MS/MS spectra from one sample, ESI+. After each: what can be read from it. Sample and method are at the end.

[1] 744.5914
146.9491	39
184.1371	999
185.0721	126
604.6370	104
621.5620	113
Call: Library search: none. Tentative formulas, best first: C42H83NO7P+ 0.44. RT 2007 s.

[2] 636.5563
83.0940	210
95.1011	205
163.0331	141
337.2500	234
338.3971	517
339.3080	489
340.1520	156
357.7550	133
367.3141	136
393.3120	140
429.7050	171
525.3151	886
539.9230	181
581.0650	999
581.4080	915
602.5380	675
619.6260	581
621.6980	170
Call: Tentative composition C39H74NO5+. Much of the strong signal is not assigned to this ion. RT 2005 s.

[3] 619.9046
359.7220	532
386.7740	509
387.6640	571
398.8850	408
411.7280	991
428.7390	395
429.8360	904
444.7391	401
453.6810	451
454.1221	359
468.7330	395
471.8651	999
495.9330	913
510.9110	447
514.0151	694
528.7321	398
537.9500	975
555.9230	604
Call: Likely inorganic or metal-containing ion. (p = 0.65). RT 2005 s.

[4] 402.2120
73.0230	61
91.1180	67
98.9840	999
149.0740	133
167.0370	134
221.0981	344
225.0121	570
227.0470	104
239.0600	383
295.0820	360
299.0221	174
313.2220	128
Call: Likely siloxane background ion. This scan alone may not settle the call. (p = 0.93). RT 2007 s.

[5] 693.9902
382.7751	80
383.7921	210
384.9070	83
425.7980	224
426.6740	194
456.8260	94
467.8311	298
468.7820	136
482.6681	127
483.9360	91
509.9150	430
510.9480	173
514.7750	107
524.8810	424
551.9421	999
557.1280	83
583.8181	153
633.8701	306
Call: Likely inorganic or metal-containing ion. (p = 0.65). RT 2007 s.

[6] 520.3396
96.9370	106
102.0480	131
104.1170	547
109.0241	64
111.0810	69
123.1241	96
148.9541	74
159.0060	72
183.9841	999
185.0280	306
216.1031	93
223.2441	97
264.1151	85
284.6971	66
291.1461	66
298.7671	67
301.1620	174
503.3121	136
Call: The ion is C26H51NO7P+. This scan alone may not settle the call. Much of the strong signal is not assigned to this ion. RT 2005 s.

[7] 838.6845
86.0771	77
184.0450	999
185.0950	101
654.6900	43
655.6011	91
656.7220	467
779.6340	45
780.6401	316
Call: Tentative composition C47H95N2NaO6P+. What was isolated is the M+1 isotope of that ion. RT 2005 s.

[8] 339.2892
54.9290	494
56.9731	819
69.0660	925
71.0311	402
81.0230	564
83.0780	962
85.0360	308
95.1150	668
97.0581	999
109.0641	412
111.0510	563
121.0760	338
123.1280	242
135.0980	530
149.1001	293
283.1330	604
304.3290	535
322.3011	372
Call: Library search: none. No confident formula. RT 2007 s.

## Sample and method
Organism: Homo sapiens
Instrument: Orbitrap Eclipse
Material: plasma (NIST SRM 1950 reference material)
Method: MS/MS in quadrupole linear ion trap
Title: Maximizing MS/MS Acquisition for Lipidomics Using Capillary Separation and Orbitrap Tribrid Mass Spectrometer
Tags: lipidomics, nanoLC, tribrid instrument
MassIVE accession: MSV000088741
